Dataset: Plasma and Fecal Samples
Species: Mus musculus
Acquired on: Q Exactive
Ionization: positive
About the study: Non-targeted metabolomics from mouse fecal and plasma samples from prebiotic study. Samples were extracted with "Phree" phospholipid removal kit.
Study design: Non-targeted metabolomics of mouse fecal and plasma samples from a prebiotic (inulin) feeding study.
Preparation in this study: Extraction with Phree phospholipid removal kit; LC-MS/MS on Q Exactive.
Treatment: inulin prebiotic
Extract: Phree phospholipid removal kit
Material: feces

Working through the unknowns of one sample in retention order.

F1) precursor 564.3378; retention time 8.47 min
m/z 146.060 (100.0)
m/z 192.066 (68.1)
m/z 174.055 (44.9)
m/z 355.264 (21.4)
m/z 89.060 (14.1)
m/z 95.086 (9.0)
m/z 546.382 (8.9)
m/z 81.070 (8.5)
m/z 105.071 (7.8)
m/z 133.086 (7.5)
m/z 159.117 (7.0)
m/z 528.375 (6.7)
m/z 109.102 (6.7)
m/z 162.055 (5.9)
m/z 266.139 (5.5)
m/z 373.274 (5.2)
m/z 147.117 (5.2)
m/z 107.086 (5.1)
Fragments with one fitting formula: 159.117 C12H15+, 147.117 C11H15+, 133.086 C6H13O3+, 109.102 C8H13+, 107.086 C8H11+, 105.071 C8H9+, 95.086 C7H11+, 89.060 C4H9O2+, 81.070 C6H9+. No formula scored well. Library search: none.

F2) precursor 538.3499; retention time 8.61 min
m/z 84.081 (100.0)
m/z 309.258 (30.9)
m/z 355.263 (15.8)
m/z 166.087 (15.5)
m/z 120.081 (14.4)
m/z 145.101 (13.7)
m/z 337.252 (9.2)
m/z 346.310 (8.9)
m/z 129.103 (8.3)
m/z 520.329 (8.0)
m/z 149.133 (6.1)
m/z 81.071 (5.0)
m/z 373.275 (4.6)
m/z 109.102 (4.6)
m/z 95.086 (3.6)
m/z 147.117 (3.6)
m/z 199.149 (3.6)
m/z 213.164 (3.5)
Likely formula C33H47NO5 ([M+H]+, ion C33H48NO5+). Class: Steroids and steroid derivatives. Estimated probability 0.87.
Possible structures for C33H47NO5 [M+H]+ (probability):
  CC(CCC(=O)NC(Cc1ccccc1)C(=O)O)C1CCC2C3CCC4CC(O)CCC4(C)C3CC(=O)C12C (in silico): 0.17
  none of these: 0.83
Peaks:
  m/z 81.071 C6H9+
  m/z 84.081 C5H10N+
  m/z 109.102 C8H13+
  m/z 120.081 C8H10N+
  m/z 145.101 C11H13+
  m/z 149.133 C11H17+
  m/z 166.087 C9H12NO2+
  m/z 309.258 C23H33+
  m/z 337.252 C24H33O+
  m/z 346.310 C23H40NO+ (loss of C10H8O4)
  m/z 355.263 C24H35O2+ (loss of C9H13NO3)
  m/z 373.275 C24H37O3+ (loss of C9H11NO2)

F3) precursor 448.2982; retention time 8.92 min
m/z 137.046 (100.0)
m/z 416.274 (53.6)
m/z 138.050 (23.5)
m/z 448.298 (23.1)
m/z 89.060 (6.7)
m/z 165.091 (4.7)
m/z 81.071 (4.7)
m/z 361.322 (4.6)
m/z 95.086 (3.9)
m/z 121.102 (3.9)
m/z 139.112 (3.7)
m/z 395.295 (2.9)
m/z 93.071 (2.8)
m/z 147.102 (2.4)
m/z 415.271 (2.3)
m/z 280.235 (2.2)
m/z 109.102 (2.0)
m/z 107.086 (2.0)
Losses from the precursor: CH4O to 416.274. Fragments with one fitting formula: 137.046 C5H5N4O+, 89.060 C4H9O2+. No formula scored well. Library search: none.

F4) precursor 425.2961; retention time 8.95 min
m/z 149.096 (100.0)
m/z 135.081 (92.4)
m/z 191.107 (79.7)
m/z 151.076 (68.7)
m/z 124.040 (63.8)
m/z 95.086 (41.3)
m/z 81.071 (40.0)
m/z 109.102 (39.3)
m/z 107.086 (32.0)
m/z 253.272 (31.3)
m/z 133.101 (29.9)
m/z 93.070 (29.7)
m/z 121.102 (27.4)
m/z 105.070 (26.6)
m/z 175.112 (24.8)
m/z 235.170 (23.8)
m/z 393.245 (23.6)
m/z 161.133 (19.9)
Fragments with one fitting formula: 161.133 C12H17+, 149.096 C10H13O+, 135.081 C9H11O+, 133.101 C10H13+, 124.040 C6H6NO2+, 121.102 C9H13+, 109.102 C8H13+, 107.086 C8H11+, 105.070 C8H9+, 95.086 C7H11+, 93.070 C7H9+, 81.071 C6H9+. No formula scored well. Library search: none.

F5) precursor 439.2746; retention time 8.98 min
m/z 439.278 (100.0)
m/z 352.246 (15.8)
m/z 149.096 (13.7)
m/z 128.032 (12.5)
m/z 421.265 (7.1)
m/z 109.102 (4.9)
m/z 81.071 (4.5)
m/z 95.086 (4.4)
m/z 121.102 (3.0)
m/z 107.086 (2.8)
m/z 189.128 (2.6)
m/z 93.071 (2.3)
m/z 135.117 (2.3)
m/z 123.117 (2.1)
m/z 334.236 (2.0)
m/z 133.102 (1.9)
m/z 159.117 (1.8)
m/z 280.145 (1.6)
Losses from the precursor: H2O to 421.265. Fragments with one fitting formula: 159.117 C12H15+, 149.096 C10H13O+, 135.117 C10H15+, 133.102 C10H13+, 123.117 C9H15+, 121.102 C9H13+, 109.102 C8H13+, 107.086 C8H11+, 95.086 C7H11+, 93.071 C7H9+, 81.071 C6H9+. No formula scored well. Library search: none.

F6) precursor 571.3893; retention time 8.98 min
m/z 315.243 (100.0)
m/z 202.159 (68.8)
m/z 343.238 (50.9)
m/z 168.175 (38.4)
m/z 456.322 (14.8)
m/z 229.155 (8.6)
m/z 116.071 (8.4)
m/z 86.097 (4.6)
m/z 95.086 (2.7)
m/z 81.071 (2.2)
Fragments with one fitting formula: 168.175 C11H22N+, 116.071 C5H10NO2+. Tentative formulas, best first: C37H51N2O3+ (94% of fragment height). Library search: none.

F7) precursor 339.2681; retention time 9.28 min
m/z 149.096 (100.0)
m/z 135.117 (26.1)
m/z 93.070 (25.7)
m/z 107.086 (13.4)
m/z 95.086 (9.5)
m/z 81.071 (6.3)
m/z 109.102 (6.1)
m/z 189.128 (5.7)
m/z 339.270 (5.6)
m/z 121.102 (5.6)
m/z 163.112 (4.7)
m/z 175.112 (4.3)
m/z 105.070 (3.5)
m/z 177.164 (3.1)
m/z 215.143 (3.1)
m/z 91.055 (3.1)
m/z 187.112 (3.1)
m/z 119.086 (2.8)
Ion formula probably C24H35O+. This ion alone may not settle the call. Estimated probability 0.82.
Peaks:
  m/z 81.071 C6H9+
  m/z 93.070 C7H9+
  m/z 95.086 C7H11+
  m/z 107.086 C8H11+
  m/z 109.102 C8H13+
  m/z 121.102 C9H13+
  m/z 135.117 C10H15+
  m/z 149.096 C10H13O+ (loss of C14H22)
  m/z 163.112 C11H15O+ (loss of C13H20)
  m/z 175.112 C12H15O+ (loss of C12H20)
  m/z 189.128 C13H17O+ (loss of C11H18)
  m/z 339.270 C24H35O+ (precursor)

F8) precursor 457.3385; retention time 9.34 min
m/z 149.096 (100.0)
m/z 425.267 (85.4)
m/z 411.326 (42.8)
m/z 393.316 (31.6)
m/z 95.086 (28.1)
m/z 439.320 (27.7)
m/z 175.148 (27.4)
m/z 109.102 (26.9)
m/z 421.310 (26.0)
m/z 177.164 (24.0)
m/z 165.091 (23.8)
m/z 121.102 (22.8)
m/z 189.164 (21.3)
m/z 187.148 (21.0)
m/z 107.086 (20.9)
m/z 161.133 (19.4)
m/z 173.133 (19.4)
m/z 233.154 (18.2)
Fragments with one fitting formula: 173.133 C13H17+, 161.133 C12H17+, 149.096 C10H13O+, 121.102 C9H13+, 109.102 C8H13+, 107.086 C8H11+, 95.086 C7H11+. No formula scored well. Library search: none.

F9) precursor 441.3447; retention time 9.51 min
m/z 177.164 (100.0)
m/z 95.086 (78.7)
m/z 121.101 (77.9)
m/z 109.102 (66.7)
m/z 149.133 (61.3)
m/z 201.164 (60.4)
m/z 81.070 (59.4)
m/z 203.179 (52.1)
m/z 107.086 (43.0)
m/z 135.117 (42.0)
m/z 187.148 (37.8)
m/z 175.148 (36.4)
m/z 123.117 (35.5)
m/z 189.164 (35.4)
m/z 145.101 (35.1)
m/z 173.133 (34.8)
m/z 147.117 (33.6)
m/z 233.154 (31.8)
Fragments with one fitting formula: 173.133 C13H17+, 149.133 C11H17+, 147.117 C11H15+, 145.101 C11H13+, 135.117 C10H15+, 123.117 C9H15+, 121.101 C9H13+, 109.102 C8H13+, 107.086 C8H11+, 95.086 C7H11+, 81.070 C6H9+. Tentative formulas, best first: C23H45N4O4+ (96% of fragment height). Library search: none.

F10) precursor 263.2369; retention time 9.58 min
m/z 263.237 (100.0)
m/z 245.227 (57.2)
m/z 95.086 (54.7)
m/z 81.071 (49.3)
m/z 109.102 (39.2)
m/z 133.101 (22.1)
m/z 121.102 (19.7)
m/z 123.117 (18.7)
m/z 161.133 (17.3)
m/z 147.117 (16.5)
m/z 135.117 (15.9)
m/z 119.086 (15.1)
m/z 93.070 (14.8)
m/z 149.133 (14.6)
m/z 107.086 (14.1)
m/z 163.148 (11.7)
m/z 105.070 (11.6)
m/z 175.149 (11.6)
Tentatively the lipid FA 18:2 (C18H32O2, [M+H-H2O]+). Estimated probability 0.68.
Peaks:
  m/z 81.071 C6H9+ (loss of C12H22O)
  m/z 93.070 C7H9+ (loss of C11H22O)
  m/z 95.086 C7H11+ (loss of C11H20O)
  m/z 105.070 C8H9+ (loss of C10H22O)
  m/z 107.086 C8H11+ (loss of C10H20O)
  m/z 109.102 C8H13+ (loss of C10H18O)
  m/z 119.086 C9H11+ (loss of C9H20O)
  m/z 121.102 C9H13+ (loss of C9H18O)
  m/z 123.117 C9H15+ (loss of C9H16O)
  m/z 133.101 C10H13+ (loss of C8H18O)
  m/z 135.117 C10H15+ (loss of C8H16O)
  m/z 147.117 C11H15+ (loss of C7H16O)
  m/z 149.133 C11H17+ (loss of C7H14O)
  m/z 161.133 C12H17+ (loss of C6H14O)
  m/z 163.148 C12H19+ (loss of C6H12O)
  m/z 175.149 C13H19+ (loss of C5H12O)
  m/z 245.227 C18H29+ (loss of H2O)
  m/z 263.237 C18H31O+ (precursor)

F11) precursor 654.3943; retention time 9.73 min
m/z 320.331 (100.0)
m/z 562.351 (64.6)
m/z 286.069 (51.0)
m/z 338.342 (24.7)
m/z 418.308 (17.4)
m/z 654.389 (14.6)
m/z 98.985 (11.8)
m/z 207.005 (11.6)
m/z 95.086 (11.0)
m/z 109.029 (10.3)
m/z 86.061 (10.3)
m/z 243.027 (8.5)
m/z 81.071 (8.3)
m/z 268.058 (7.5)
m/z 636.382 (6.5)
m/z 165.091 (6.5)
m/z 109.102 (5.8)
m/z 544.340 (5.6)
Fragments with one fitting formula: 109.102 C8H13+, 109.029 C6H5O2+, 95.086 C7H11+, 86.061 C4H8NO+, 81.071 C6H9+. No formula scored well. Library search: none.

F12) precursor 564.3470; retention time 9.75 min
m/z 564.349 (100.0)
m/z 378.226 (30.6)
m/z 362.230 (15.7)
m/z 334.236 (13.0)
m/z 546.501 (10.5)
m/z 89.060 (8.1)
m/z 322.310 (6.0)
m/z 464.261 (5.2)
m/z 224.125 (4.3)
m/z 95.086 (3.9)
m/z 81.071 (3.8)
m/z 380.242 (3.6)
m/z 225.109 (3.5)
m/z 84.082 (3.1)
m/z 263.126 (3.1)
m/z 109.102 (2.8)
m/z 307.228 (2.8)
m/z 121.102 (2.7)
Fragments with one fitting formula: 121.102 C9H13+, 109.102 C8H13+, 95.086 C7H11+, 89.060 C4H9O2+, 84.082 C5H10N+, 81.071 C6H9+. Possible markers: 89.060 (polyethylene glycol unit). No formula scored well. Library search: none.

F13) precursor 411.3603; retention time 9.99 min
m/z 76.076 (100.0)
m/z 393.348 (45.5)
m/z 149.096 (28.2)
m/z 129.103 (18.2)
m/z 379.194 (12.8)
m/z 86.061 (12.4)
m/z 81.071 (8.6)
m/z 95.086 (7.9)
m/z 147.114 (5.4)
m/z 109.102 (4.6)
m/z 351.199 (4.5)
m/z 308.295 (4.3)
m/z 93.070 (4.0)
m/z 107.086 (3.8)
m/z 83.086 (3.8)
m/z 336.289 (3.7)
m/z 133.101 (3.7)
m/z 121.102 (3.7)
Tentative formulas, best first: C24H47N2O3+ (91% of fragment height). If right, neutral C24H46N2O3, [M+H]+. Under C24H47N2O3+: main product ions: 393.348 C24H45N2O2+, 308.295 C20H38NO+, 149.096 C10H13O+, 147.114 C6H15N2O2+, 129.103 C6H13N2O+, 109.102 C8H13+, 95.086 C7H11+, 93.070 C7H9+, 86.061 C4H8NO+, 81.071 C6H9+, 76.076 C3H10NO+. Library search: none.

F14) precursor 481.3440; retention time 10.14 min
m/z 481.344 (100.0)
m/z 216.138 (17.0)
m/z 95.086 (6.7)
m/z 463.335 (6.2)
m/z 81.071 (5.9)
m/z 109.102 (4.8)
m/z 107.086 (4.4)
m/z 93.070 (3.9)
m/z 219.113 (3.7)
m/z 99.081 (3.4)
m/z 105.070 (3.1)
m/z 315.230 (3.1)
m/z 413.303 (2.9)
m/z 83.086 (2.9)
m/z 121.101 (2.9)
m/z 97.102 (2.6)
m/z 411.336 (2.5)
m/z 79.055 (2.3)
Losses from the precursor: H2O to 463.335. Fragments with one fitting formula: 121.101 C9H13+, 109.102 C8H13+, 107.086 C8H11+, 105.070 C8H9+, 99.081 C6H11O+, 97.102 C7H13+, 95.086 C7H11+, 93.070 C7H9+, 83.086 C6H11+, 81.071 C6H9+, 79.055 C6H7+. No formula scored well. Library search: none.

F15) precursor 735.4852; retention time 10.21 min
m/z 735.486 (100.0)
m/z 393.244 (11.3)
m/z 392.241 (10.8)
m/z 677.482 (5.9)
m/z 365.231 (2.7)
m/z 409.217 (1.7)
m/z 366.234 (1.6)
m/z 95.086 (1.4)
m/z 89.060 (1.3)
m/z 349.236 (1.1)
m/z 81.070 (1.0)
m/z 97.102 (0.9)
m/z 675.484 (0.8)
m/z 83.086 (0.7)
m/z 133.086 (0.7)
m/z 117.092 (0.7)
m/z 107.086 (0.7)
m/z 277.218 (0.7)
Likely formula C36H72O13 ([M+Na]+, ion C36H72NaO13+). This ion alone may not settle the call. Estimated probability 0.75.
Peaks:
  m/z 81.070 C6H9+
  m/z 83.086 C6H11+
  m/z 89.060 C4H9O2+
  m/z 95.086 C7H11+
  m/z 97.102 C7H13+
  m/z 107.086 C8H11+
  m/z 117.092 C6H13O2+
  m/z 133.086 C6H13O3+
  m/z 277.218 C18H29O2+
  m/z 393.244 C26H33O3+
  m/z 735.486 C36H72NaO13+ (precursor)

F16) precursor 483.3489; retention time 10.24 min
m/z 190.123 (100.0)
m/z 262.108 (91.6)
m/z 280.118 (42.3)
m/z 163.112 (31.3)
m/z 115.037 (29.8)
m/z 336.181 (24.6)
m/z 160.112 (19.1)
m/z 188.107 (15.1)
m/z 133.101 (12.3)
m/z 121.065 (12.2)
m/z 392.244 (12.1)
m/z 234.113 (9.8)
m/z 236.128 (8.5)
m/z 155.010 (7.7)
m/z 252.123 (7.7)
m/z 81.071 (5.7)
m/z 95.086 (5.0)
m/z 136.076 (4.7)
Fragments with one fitting formula: 160.112 C11H14N+, 133.101 C10H13+, 121.065 C8H9O+, 81.071 C6H9+. No formula scored well. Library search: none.

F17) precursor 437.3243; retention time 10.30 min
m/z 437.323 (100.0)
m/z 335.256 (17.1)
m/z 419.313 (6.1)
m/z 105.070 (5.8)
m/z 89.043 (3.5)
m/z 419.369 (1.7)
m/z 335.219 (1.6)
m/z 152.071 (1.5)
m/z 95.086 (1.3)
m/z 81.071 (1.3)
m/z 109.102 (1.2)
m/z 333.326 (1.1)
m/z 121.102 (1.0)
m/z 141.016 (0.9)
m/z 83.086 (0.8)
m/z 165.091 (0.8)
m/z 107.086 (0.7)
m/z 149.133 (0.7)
Fragments with one fitting formula: 152.071 C8H10NO2+, 121.102 C9H13+, 109.102 C8H13+, 105.070 C8H9+, 95.086 C7H11+, 81.071 C6H9+. Tentative formulas, best first: C24H46NaO5+ (80% of fragment height). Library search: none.

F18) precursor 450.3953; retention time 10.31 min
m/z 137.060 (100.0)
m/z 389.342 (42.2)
Tentative formulas, best first: C28H52NO3+ (90% of fragment height). If right, neutral C28H51NO3, [M+H]+. Under C28H52NO3+: peaks explained: 389.342 C26H45O2+, 137.060 C8H9O2+. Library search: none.

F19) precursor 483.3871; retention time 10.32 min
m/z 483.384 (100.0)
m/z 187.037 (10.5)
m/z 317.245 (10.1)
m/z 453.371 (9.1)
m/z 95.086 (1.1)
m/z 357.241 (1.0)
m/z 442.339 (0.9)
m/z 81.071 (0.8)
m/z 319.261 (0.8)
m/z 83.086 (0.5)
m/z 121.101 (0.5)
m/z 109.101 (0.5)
Fragments with one fitting formula: 121.101 C9H13+, 95.086 C7H11+, 83.086 C6H11+, 81.071 C6H9+. No formula scored well. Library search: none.

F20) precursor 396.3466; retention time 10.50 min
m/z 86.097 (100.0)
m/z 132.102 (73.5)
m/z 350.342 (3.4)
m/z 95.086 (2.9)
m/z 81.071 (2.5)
Likely formula C24H45NO3 ([M+H]+, ion C24H46NO3+). Estimated probability 0.98.
Peaks:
  m/z 86.097 C5H12N+
  m/z 132.102 C6H14NO2+

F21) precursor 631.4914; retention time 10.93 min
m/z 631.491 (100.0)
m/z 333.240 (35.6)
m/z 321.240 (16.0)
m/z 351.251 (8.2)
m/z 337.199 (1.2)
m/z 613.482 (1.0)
Tentative formulas, best first: C37H68NaO6+ (95% of fragment height); C34H67N2O8+ (95% of fragment height). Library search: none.

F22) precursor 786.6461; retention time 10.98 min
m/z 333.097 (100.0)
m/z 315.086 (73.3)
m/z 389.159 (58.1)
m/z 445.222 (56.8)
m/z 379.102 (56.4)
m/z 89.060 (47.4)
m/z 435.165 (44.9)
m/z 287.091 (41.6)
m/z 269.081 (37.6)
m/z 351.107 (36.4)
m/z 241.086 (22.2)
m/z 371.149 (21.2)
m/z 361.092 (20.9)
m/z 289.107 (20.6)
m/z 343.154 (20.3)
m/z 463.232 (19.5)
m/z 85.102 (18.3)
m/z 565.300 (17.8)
Fragments with one fitting formula: 89.060 C4H9O2+, 85.102 C6H13+. Possible markers: 89.060 (polyethylene glycol unit). No formula scored well. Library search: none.

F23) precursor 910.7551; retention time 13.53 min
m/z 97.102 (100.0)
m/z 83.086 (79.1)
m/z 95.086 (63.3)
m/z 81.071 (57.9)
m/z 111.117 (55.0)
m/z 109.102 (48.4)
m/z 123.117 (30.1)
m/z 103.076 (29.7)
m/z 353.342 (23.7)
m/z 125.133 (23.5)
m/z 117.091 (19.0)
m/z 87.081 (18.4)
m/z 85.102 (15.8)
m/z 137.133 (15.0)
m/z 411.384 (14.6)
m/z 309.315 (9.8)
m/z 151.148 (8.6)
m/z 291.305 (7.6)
Fragments with one fitting formula: 151.148 C11H19+, 137.133 C10H17+, 125.133 C9H17+, 123.117 C9H15+, 117.091 C6H13O2+, 111.117 C8H15+, 109.102 C8H13+, 103.076 C5H11O2+, 97.102 C7H13+, 95.086 C7H11+, 87.081 C5H11O+, 85.102 C6H13+, 83.086 C6H11+, 81.071 C6H9+. No formula scored well. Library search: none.
